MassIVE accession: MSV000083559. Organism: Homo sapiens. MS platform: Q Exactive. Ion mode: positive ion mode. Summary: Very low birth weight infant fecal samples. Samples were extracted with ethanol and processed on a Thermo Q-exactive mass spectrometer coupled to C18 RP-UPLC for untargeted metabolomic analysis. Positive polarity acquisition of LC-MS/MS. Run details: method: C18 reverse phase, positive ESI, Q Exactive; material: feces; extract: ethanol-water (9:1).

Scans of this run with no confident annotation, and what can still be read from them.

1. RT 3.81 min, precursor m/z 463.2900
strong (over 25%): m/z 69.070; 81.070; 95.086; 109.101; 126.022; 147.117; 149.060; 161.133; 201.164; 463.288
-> Fragments with one fitting formula: 161.133 C12H17+, 147.117 C11H15+, 109.101 C8H13+, 95.086 C7H11+, 81.070 C6H9+, 69.070 C5H9+. No confident formula. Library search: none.

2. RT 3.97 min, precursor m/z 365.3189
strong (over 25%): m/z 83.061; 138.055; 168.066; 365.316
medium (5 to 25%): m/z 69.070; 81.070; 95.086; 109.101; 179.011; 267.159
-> Fragments with one fitting formula: 109.101 C8H13+, 95.086 C7H11+, 83.061 C4H7N2+, 81.070 C6H9+, 69.070 C5H9+. No confident formula. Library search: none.

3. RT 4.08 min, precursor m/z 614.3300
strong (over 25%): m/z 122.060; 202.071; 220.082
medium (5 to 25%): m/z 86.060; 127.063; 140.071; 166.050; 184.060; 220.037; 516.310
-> Fragments with one fitting formula: 86.060 C4H8NO+. Formula candidates: C27H53NO12P+, score 0.44. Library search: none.

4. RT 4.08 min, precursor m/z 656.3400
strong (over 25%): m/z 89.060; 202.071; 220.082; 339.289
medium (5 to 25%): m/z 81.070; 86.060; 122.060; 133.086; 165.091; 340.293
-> Fragments with one fitting formula: 89.060 C4H9O2+, 86.060 C4H8NO+, 81.070 C6H9+. No confident formula. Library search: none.

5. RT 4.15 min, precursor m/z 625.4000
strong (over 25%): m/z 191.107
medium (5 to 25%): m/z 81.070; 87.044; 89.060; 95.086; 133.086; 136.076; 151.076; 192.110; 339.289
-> Fragments with one fitting formula: 95.086 C7H11+, 89.060 C4H9O2+, 87.044 C4H7O2+, 81.070 C6H9+. No confident formula. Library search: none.

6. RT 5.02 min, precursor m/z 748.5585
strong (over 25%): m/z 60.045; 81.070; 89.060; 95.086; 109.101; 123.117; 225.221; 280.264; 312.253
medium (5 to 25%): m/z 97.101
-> Formula candidates: C40H78NO11+, score 0.51. If C40H78NO11+: assigned ions: 312.253 C18H34NO3+, 280.264 C18H34NO+, 225.221 C15H29O+, 123.117 C9H15+, 109.101 C8H13+, 97.101 C7H13+, 95.086 C7H11+, 81.070 C6H9+, 60.045 C2H6NO+. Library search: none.

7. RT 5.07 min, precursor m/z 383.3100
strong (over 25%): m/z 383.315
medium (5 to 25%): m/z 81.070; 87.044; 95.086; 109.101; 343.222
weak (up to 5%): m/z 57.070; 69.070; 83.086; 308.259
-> Fragments with one fitting formula: 109.101 C8H13+, 95.086 C7H11+, 87.044 C4H7O2+, 83.086 C6H11+, 81.070 C6H9+, 69.070 C5H9+, 57.070 C4H9+. No confident formula. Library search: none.

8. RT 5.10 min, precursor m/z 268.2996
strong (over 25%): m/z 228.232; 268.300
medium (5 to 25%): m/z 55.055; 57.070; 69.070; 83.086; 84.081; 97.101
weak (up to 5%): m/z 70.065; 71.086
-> The ion is C18H38N+.

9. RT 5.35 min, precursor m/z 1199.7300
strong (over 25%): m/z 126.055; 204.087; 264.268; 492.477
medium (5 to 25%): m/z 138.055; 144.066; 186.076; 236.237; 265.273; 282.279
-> C58H107N2O23+; most likely C58H106N2O23 as [M+H]+. No structure assigned.
Chance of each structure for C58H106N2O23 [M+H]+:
Gb4Cer d18:1/14:0, CCCCCCCCCCCCCC=CC(O)C(COC1OC(CO)C(OC2OC(CO)C(OC3OC(CO)C(O)C(OC4OC(CO)C(O)C(O)C4NC(C)=O)C3O)C(O)C2O)C(O)C1O)NC(=O)CCCCCCCCCCCCC 0.06
CCCCCCCCCCCC=CC(O)C(COC1OC(CO)C(OC2OC(CO)C(OC3OC(CO)C(O)C(OC4OC(CO)C(O)C(O)C4NC(C)=O)C3O)C(O)C2O)C(O)C1O)NC(=O)CCCCCCCCCCCCCCC (in silico) 0.04
none of these 0.90
Peaks:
126.055 C6H8NO2+
138.055 C7H8NO2+
144.066 C6H10NO3+
186.076 C8H12NO4+
204.087 C8H14NO5+
236.237 C16H30N+
264.268 C18H34N+
282.279 C18H36NO+
492.477 C32H62NO2+

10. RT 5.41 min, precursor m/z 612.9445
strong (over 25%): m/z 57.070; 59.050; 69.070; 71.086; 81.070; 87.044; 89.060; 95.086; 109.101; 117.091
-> Fragments with one fitting formula: 109.101 C8H13+, 95.086 C7H11+, 89.060 C4H9O2+, 87.044 C4H7O2+, 81.070 C6H9+, 71.086 C5H11+, 69.070 C5H9+, 59.050 C3H7O+, 57.070 C4H9+. No confident formula. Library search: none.

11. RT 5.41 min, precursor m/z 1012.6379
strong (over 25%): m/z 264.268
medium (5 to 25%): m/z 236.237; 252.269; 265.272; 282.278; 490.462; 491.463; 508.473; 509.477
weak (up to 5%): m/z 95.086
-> Best ion formula, uncertain: C50H94NO19+.
Peaks:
95.086 C7H11+
236.237 C16H30N+
252.269 C17H34N+
264.268 C18H34N+
282.278 C18H36NO+
490.462 C32H60NO2+
508.473 C32H62NO3+

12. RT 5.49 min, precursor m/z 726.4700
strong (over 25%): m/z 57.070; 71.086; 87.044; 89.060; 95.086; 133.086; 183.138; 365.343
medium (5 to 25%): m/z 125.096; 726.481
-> Fragments with one fitting formula: 95.086 C7H11+, 89.060 C4H9O2+, 87.044 C4H7O2+, 71.086 C5H11+, 57.070 C4H9+. Formula candidates: C39H69NO9P+, score 0.27. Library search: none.

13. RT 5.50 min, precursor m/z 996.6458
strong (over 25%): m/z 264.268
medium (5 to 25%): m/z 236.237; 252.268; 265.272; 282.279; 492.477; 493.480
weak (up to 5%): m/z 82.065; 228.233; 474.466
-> Best ion formula, uncertain: C50H94NO18+.
Chance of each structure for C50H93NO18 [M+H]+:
CCCCCCCCCCCCCC=CC(O)C(COC1OC(CO)C(OC2OC(CO)C(OC3OC(CO)C(O)C(O)C3O)C(O)C2O)C(O)C1O)NC(=O)CCCCCCCCCCCCC 0.16
iGb3Cer d18:1/14:0, CCCCCCCCCCCCCC=CC(O)C(COC1OC(CO)C(OC2OC(CO)C(O)C(OC3OC(CO)C(O)C(O)C3O)C2O)C(O)C1O)NC(=O)CCCCCCCCCCCCC 0.06
none of these 0.78
Peaks:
236.237 C16H30N+
252.268 C17H34N+
264.268 C18H34N+
282.279 C18H36NO+
492.477 C32H62NO2+

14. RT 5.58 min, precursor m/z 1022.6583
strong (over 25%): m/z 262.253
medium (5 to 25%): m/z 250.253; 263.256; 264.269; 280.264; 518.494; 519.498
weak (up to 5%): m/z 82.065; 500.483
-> C52H96NO18+; most likely C52H95NO18 as [M+H]+. No structure assigned.
Chance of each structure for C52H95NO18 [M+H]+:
CCCCCCCCCC=CCCC=CC(O)C(COC1OC(CO)C(OC2OC(CO)C(OC3OC(CO)C(O)C(O)C3O)C(O)C2O)C(O)C1O)NC(=O)CCCCCCCCCCCCCCC 0.10
none of these 0.90
Peaks:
250.253 C17H32N+
262.253 C18H32N+
264.269 C18H34N+
280.264 C18H34NO+
518.494 C34H64NO2+

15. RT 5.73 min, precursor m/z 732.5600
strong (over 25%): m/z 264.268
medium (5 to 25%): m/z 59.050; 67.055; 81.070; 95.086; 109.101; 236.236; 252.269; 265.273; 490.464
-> Best ion formula, uncertain: C40H78NO10+.
Peaks:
59.050 C3H7O+
67.055 C5H7+
81.070 C6H9+
95.086 C7H11+
109.101 C8H13+
236.236 C16H30N+
252.269 C17H34N+
264.268 C18H34N+
490.464 C32H60NO2+
